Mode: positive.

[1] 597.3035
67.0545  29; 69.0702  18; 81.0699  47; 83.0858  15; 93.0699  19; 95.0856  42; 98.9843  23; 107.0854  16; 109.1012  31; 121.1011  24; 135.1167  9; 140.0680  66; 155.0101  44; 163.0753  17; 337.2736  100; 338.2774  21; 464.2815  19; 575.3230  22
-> Fragments: 337.2736 C21H37O3+, 155.0101 C3H8O5P+, 95.0856 C7H11+, 81.0699 C6H9+. A weak lead: LPI 18:2, C27H49O12P, [M+H]+. Retention 5.1 min.

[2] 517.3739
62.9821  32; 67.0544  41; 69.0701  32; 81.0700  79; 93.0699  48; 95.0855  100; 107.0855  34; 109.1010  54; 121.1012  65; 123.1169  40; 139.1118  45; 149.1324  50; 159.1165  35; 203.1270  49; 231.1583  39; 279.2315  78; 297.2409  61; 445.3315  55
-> By mass alone: 149.1324 C11H17+, 109.1010 C8H13+, 95.0855 C7H11+, 93.0699 C7H9+, 81.0700 C6H9+. Retention 5.0 min.

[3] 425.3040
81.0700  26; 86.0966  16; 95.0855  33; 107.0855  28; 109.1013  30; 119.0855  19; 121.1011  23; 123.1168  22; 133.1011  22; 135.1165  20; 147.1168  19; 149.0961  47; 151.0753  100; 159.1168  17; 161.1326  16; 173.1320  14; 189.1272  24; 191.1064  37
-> By mass alone: 123.1168 C9H15+, 109.1013 C8H13+, 107.0855 C8H11+, 95.0855 C7H11+, 81.0700 C6H9+. Retention 5.2 min.

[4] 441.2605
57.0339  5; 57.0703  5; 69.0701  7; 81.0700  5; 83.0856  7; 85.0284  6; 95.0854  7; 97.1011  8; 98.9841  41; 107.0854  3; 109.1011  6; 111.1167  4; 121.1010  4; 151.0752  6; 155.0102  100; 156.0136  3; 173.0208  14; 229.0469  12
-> Main product ions: 229.0469 C6H14O7P+, 173.0208 C3H10O6P+, 155.0102 C3H8O5P+, 98.9841 H4O4P+, 97.1011 C7H13+, 95.0854 C7H11+. A weak lead: LPG O-14:1, C20H41O8P, [M+H]+. Retention 5.1 min.

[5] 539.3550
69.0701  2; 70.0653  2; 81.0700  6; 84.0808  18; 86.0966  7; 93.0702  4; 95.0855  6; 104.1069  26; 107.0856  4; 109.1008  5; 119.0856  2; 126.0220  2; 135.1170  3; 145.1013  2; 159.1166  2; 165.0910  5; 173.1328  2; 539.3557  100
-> By mass alone: 104.1069 C5H14NO+, 95.0855 C7H11+, 86.0966 C5H12N+, 84.0808 C5H10N+, 81.0700 C6H9+. Often a marker: 104.1069 (choline), 84.0808 (lysine or pipecolate immonium); isomers are possible. Retention 5.0 min.

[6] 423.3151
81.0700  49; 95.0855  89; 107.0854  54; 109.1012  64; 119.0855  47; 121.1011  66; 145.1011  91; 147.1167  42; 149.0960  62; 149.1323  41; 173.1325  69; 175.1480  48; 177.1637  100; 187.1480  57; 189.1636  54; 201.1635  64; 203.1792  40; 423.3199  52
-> By mass alone: 173.1325 C13H17+, 145.1011 C11H13+, 109.1012 C8H13+, 107.0854 C8H11+, 95.0855 C7H11+. Retention 5.0 min.

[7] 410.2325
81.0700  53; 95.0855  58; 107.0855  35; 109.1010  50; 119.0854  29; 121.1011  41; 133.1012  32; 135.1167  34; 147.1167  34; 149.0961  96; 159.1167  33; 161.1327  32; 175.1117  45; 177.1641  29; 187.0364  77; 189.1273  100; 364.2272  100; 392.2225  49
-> Losses from the precursor: H2O to 392.2225, CH2O2 to 364.2272. Assigned ions: 364.2272 C24H30NO2+, 189.1273 C13H17O+, 149.0961 C10H13O+, 109.1010 C8H13+, 95.0855 C7H11+, 81.0700 C6H9+. C25H32NO4+; most likely C25H31NO4 as [M+H]+. No structure assigned. Retention 5.1 min.

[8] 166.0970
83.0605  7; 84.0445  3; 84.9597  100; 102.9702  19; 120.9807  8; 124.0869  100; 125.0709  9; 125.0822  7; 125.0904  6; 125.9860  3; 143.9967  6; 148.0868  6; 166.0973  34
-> Losses from the precursor: C2H2O to 124.0869. Assigned ions: 125.0709 C6H9N2O+, 124.0869 C6H10N3+. Ion formula probably C8H12N3O+. Retention 5.0 min.

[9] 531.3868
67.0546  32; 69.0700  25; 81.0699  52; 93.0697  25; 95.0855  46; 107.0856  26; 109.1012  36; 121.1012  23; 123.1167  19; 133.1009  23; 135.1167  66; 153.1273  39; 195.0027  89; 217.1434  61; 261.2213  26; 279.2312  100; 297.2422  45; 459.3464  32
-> Fragment formulas: 279.2312 C18H31O2+, 135.1167 C10H15+. C29H55O8+; most likely C29H54O8 as [M+H]+. No structure assigned. Retention 5.1 min.

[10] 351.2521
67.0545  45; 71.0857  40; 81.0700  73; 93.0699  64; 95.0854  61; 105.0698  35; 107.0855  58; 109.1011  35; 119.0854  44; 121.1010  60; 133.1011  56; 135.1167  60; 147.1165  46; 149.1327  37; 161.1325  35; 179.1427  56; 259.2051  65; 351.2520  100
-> Peaks explained: 259.2051 C18H27O+, 95.0854 C7H11+, 93.0699 C7H9+, 81.0700 C6H9+. A weak lead: MG 18:4, C21H34O4, [M+H]+. Retention 5.1 min.

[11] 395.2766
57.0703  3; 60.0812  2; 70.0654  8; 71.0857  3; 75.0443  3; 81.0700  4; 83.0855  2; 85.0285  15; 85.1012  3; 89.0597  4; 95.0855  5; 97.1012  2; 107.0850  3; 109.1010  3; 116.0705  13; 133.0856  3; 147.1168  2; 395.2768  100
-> By mass alone: 116.0705 C5H10NO2+, 95.0855 C7H11+, 89.0597 C4H9O2+, 85.0285 C4H5O2+, 70.0654 C4H8N+. Often a marker: 89.0597 (polyethylene glycol unit), 85.0285 (the acylcarnitine marker), 70.0654 (proline immonium); isomers are possible. Retention 5.1 min.

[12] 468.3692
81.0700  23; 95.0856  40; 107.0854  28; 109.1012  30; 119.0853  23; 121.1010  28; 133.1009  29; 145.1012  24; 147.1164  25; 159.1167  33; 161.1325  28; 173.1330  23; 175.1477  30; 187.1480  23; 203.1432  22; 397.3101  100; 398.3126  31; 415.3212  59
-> Fragment formulas: 415.3212 C27H43O3+, 397.3101 C27H41O2+. Likely trihydroxycholestanoic acid, CC(CCCC(C)C1CCC2C3C(O)CC4CC(O)CCC4(C)C3CC(O)C12C)C(=O)O (C27H46O5, [M+NH4]+). Class: Steroids and steroid derivatives. Retention 5.0 min.
Ranked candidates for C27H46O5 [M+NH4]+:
trihydroxycholestanoic acid, CC(CCCC(C)C1CCC2C3C(O)CC4CC(O)CCC4(C)C3CC(O)C12C)C(=O)O: 0.74
CC(CCCC(C)C1CC(O)C2C3C(O)CC4CC(O)CCC4(C)C3CCC12C)C(=O)O: 0.03
something else: 0.23

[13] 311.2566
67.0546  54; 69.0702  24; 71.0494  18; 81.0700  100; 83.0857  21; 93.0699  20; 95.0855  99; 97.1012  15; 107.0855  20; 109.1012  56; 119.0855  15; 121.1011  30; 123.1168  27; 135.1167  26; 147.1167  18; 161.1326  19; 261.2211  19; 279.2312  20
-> Losses from the precursor: CH4O to 279.2312. The ion is C19H35O3+. This scan alone may not settle the call. Retention 5.2 min.

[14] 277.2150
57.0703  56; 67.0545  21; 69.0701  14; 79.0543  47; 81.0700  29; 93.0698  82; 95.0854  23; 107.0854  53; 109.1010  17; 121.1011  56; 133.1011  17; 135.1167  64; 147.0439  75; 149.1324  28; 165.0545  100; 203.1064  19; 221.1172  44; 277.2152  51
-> Fragments: 135.1167 C10H15+, 93.0698 C7H9+. The ion is C18H29O2+. Retention 5.0 min.

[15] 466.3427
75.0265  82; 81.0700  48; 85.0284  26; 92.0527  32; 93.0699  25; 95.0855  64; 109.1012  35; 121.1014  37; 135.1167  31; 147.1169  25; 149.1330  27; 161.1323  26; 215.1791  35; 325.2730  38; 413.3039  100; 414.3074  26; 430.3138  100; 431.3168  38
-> By mass alone: 149.1330 C11H17+, 135.1167 C10H15+, 109.1012 C8H13+, 95.0855 C7H11+, 81.0700 C6H9+. Retention 5.1 min.

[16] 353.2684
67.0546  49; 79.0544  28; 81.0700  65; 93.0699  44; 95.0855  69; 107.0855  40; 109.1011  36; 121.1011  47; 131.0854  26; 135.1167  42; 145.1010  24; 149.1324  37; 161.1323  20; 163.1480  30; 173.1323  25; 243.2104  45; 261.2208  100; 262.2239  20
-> Main product ions: 261.2208 C18H29O+, 95.0855 C7H11+, 81.0700 C6H9+, 67.0546 C5H7+. A weak lead: MG 18:3, C21H36O4, [M+H]+. Retention 5.0 min.

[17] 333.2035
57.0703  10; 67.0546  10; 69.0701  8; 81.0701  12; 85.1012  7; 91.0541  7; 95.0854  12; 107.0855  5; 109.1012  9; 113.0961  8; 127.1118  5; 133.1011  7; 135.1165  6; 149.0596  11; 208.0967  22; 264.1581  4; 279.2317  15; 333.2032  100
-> Assigned ions: 149.0596 C9H9O2+, 95.0854 C7H11+, 81.0701 C6H9+. Ion formula probably C18H30NaO4+. Retention 5.0 min.

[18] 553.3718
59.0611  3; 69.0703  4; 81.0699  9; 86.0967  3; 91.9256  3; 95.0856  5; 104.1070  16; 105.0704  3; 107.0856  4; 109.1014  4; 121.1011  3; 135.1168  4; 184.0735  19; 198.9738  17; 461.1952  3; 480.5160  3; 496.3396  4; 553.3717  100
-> By mass alone: 107.0856 C8H11+, 104.1070 C5H14NO+, 95.0856 C7H11+, 81.0699 C6H9+, 69.0703 C5H9+. Often a marker: 104.1070 (choline); isomers are possible. Retention 5.1 min.

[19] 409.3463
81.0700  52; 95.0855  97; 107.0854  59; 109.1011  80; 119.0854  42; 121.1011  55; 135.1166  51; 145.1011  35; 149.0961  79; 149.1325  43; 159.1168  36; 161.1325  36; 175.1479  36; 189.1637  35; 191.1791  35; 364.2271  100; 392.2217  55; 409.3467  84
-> By mass alone: 135.1166 C10H15+, 109.1011 C8H13+, 107.0854 C8H11+, 95.0855 C7H11+, 81.0700 C6H9+. Retention 5.1 min.

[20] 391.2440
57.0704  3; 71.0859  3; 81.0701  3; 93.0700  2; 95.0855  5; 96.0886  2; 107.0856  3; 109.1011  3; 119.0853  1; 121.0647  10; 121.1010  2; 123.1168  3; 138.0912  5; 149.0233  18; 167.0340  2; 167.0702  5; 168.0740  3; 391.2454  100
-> Assigned ions: 167.0702 C9H11O3+, 149.0233 C8H5O3+, 121.0647 C8H9O+. C21H36NaO5+; most likely C21H36O5 as [M+Na]+. No structure assigned. Retention 5.1 min.

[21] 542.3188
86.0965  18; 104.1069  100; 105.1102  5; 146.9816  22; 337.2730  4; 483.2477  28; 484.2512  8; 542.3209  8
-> Losses from the precursor: C3H9N to 483.2477. Main product ions: 483.2477 C23H41NaO7P+, 146.9816 C2H5NaO4P+, 104.1069 C5H14NO+. C26H50NNaO7P+; most likely C26H50NO7P as [M+Na]+. No structure assigned. Retention 5.0 min.

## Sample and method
Organism or sample type: Mus musculus
MS platform: Q Exactive
Preparation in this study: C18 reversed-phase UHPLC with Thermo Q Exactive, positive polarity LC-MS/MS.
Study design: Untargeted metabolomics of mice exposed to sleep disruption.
Run details: strain: C57BL/6N; method: C18 reversed-phase UHPLC, positive mode, Q Exactive; treatment: sleep disruption (group not specified)
Project: ONR MouseStudy
